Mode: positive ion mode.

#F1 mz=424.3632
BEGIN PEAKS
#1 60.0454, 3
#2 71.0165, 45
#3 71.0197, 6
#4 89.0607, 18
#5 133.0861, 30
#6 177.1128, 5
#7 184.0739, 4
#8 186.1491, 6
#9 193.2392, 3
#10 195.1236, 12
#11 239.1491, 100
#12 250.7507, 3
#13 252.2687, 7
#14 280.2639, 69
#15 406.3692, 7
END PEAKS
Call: Tentative composition C22H50NO6+. This spectrum alone may not be enough to confirm it. Estimated probability 0.53. It comes off at 27.8 min.
Possible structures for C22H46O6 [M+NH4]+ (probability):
- Laureth-5, CCCCCCCCCCCCOCCOCCOCCOCCOCCO, p=11%
- CCCCCCCCCCC(C)OCCOCCOCCOCCOCCO, p=9%
- CCCCCCCCCC(CC)OCCOCCOCCOCCOCCO, p=5%
- something else, p=75%
Annotated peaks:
- 239.1491 = C10H23O6+
- 195.1236 = C8H19O5+
- 186.1491 = C10H20NO2+

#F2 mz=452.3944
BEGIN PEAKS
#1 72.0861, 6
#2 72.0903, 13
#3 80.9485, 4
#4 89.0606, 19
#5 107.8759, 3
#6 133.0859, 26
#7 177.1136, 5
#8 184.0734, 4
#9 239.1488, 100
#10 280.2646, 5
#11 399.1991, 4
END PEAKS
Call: Tentatively CCCCCCCCCCCCCCOCCOCCOCCOCCOCCO or a related isomer (C24H50O6, [M+NH4]+). Estimated probability 0.52. It comes off at 27.9 min.
Possible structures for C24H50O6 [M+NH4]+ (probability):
- CCCCCCCCCCCCCCOCCOCCOCCOCCOCCO, p=42%
- something else, p=58%
Annotated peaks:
- 239.1488 = C10H23O6+

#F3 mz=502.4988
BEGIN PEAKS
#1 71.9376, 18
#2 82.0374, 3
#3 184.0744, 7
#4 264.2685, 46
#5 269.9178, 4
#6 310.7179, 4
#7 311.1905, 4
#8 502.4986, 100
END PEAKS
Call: Tentative composition C34H64NO+. Estimated probability 0.70. It comes off at 27.9 min.
Annotated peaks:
- 502.4986 = precursor
- 264.2685 = C18H34N+

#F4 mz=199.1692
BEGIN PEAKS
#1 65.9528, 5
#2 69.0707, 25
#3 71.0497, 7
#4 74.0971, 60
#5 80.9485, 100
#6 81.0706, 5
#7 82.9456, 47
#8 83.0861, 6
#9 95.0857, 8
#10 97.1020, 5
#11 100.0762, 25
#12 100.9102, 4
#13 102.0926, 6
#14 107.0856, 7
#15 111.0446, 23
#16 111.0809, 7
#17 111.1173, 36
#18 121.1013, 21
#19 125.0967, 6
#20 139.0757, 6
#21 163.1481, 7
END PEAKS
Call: C12H23O2+; most likely C12H22O2 as [M+H]+. No structure assigned. Much of the strong signal is not assigned to this ion. It comes off at 27.9 min.

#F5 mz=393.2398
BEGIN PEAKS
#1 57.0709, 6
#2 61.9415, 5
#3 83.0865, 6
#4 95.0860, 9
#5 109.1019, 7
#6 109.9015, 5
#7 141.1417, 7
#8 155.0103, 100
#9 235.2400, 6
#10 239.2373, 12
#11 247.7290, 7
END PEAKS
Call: Tentative composition C19H38O6P+. Estimated probability 0.86. It comes off at 26.3 min.
Possible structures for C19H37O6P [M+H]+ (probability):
- CPA(16:0/0:0), CCCCCCCCCCCCCCCC(=O)OCC1COP(=O)(O)O1, p=25%
- something else, p=75%
Annotated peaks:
- 239.2373 = C16H31O+
- 155.0103 = C3H8O5P+
- 109.1019 = C8H13+
- 95.0860 = C7H11+
- 83.0865 = C6H11+
- 57.0709 = C4H9+

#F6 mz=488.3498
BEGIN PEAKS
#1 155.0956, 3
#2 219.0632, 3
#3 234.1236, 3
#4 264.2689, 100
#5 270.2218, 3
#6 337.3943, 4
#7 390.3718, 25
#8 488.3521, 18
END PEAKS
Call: A weak lead: CerP 26:1;O2, C26H52NO6P, [M+H-H2O]+. Estimated probability 0.51. It comes off at 27.3 min.
Annotated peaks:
- 488.3521 = precursor
- 264.2689 = C18H34N+

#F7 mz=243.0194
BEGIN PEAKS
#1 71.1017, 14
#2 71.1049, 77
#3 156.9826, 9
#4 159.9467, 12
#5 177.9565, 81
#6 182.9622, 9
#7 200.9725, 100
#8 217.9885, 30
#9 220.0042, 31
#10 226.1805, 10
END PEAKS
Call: Reads as inorganic or metal-containing ion. Estimated probability 0.80. It comes off at 28.0 min.

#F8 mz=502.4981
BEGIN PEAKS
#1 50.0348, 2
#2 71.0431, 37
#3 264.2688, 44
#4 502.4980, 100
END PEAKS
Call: Tentative composition C34H64NO+. Estimated probability 0.88. It comes off at 27.1 min.
Annotated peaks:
- 502.4980 = precursor
- 264.2688 = C18H34N+

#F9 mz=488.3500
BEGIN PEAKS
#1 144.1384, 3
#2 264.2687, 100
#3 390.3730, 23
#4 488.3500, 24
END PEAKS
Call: Probably CerP 26:1;O2, C26H52NO6P, as [M+H-H2O]+. Estimated probability 0.87. It comes off at 28.0 min.
Annotated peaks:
- 488.3500 = precursor
- 390.3730 = C26H48NO+
- 264.2687 = C18H34N+

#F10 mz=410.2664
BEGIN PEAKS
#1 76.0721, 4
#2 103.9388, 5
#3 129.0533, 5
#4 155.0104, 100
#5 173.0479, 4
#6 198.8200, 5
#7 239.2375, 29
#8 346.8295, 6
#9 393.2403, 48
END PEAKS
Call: Precursor loses NH3 to 393.2403. Candidate ion formulas, none certain: C19H41NO6P+ 0.68. Under C19H41NO6P+: fragments: 393.2403 C19H38O6P+, 239.2375 C16H31O+, 155.0104 C3H8O5P+. It comes off at 27.7 min.

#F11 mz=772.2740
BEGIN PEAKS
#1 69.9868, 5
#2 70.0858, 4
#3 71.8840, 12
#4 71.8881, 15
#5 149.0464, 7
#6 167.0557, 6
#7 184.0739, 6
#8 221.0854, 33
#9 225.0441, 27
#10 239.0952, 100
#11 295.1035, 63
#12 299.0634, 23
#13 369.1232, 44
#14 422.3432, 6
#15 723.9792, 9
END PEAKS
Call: Reads as siloxane background ion. Estimated probability 0.95. It comes off at 26.4 min.

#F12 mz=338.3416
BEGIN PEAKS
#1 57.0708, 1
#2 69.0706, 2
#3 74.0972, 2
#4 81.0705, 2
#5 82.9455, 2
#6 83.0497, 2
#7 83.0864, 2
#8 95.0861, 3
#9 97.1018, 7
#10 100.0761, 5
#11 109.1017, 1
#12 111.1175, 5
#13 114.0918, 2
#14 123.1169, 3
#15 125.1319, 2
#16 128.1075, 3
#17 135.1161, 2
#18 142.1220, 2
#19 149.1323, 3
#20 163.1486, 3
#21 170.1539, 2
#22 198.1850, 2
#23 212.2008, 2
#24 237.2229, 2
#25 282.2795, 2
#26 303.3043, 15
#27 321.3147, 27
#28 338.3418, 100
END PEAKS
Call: Composition C22H44NO+; not identified further. Estimated probability 1.00. It comes off at 27.9 min.
Annotated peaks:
- 338.3418 = precursor
- 303.3043 = C22H39+
- 282.2795 = C18H36NO+
- 212.2008 = C13H26NO+
- 198.1850 = C12H24NO+
- 170.1539 = C10H20NO+
- 163.1486 = C12H19+
- 149.1323 = C11H17+
- 142.1220 = C8H16NO+
- 128.1075 = C7H14NO+
- 125.1319 = C9H17+
- 123.1169 = C9H15+
- 114.0918 = C6H12NO+
- 111.1175 = C8H15+
- 109.1017 = C8H13+
- 100.0761 = C5H10NO+
- 97.1018 = C7H13+
- 95.0861 = C7H11+
- 83.0864 = C6H11+
- 83.0497 = C5H7O+
- 81.0705 = C6H9+
- 74.0972 = C4H12N+
- 69.0706 = C5H9+
- 57.0708 = C4H9+

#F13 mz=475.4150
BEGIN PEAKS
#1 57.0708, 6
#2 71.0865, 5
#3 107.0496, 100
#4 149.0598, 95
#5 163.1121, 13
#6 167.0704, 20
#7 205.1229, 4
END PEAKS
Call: [M+H]+ of C31H54O3; probably octadecyl 3-(3-tert-butyl-4-hydroxyphenyl)propanoate, CCCCCCCCCCCCCCCCCCOC(=O)CCc1ccc(O)c(C(C)(C)C)c1 or a near isomer. Estimated probability 0.71. It comes off at 27.9 min.
Possible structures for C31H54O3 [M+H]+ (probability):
- octadecyl 3-(3-tert-butyl-4-hydroxyphenyl)propanoate, CCCCCCCCCCCCCCCCCCOC(=O)CCc1ccc(O)c(C(C)(C)C)c1, p=71%
- tetradecyl 3-(3,5-ditert-butyl-4-hydroxyphenyl)propanoate, CCCCCCCCCCCCCCOC(=O)CCc1cc(C(C)(C)C)c(O)c(C(C)(C)C)c1, p=4%
- something else, p=25%
Annotated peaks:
- 205.1229 = C13H17O2+
- 167.0704 = C9H11O3+
- 163.1121 = C11H15O+
- 149.0598 = C9H9O2+
- 107.0496 = C7H7O+
- 71.0865 = C5H11+
- 57.0708 = C4H9+

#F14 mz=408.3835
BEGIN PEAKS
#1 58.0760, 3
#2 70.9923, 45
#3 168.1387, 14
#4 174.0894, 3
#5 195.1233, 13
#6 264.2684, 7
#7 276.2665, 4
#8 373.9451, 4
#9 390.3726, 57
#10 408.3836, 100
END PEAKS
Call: Composition C26H50NO2+; not identified further. This scan alone may not settle the call. Estimated probability 0.96. It comes off at 26.0 min.
Annotated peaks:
- 408.3836 = precursor
- 390.3726 = C26H48NO+
- 264.2684 = C18H34N+
- 168.1387 = C10H18NO+

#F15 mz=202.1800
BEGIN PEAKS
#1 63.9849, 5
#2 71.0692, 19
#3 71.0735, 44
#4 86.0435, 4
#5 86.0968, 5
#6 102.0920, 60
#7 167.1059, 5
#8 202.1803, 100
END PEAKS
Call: C11H24NO2+; most likely C11H23NO2 as [M+H]+. No structure assigned. Estimated probability 0.85. It comes off at 27.4 min.
Annotated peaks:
- 202.1803 = precursor
- 102.0920 = C5H12NO+
- 86.0968 = C5H12N+

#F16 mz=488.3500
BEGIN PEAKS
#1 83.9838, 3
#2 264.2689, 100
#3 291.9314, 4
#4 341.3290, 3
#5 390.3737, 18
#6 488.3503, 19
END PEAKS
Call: Probably CerP 26:1;O2, C26H52NO6P, as [M+H-H2O]+. Estimated probability 0.87. It comes off at 26.7 min.
Annotated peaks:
- 488.3503 = precursor
- 390.3737 = C26H48NO+
- 264.2689 = C18H34N+

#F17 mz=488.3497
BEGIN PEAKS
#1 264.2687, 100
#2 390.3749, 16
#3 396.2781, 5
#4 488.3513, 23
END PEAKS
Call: A weak lead: CerP 26:1;O2, C26H52NO6P, [M+H-H2O]+. Estimated probability 0.63. It comes off at 25.8 min.
Annotated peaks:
- 488.3513 = precursor
- 390.3749 = C26H48NO+
- 264.2687 = C18H34N+

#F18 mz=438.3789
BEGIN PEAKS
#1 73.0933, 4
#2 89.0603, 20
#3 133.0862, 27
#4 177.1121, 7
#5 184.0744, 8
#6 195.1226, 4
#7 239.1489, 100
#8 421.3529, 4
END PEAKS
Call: C23H52NO6+; most likely C23H48O6 as [M+NH4]+. No structure assigned. Likely class: Organooxygen compounds. Estimated probability 0.86. It comes off at 28.0 min.
Possible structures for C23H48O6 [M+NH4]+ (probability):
- 2-[2-[2-[2-(2-tridecoxyethoxy)ethoxy]ethoxy]ethoxy]ethanol, CCCCCCCCCCCCCOCCOCCOCCOCCOCCO, p=20%
- CCCCCCCCCCCC(C)OCCOCCOCCOCCOCCO (in silico), p=11%
- something else, p=69%
Annotated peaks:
- 421.3529 = C23H49O6+
- 239.1489 = C10H23O6+

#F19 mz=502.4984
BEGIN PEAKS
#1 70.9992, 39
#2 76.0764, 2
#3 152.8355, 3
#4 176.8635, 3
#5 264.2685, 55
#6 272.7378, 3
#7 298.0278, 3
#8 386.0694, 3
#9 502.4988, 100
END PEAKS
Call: Tentative composition C34H64NO+. Estimated probability 0.71. It comes off at 26.0 min.
Annotated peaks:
- 502.4988 = precursor
- 264.2685 = C18H34N+
- 76.0764 = C3H10NO+

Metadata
MS platform: Q Exactive
Study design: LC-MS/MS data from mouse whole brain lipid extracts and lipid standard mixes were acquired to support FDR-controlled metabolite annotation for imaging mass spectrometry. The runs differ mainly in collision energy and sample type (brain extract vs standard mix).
Preparation in this study: Mouse whole brain chloroform lipid extract diluted 3x; reverse phase LC, Q Exactive, positive electrospray, MS/MS with inclusion list at several collision energies.
Run details: run type: standard; material: lipid standard mix; method: reverse phase LC, Q Exactive, positive mode
Project: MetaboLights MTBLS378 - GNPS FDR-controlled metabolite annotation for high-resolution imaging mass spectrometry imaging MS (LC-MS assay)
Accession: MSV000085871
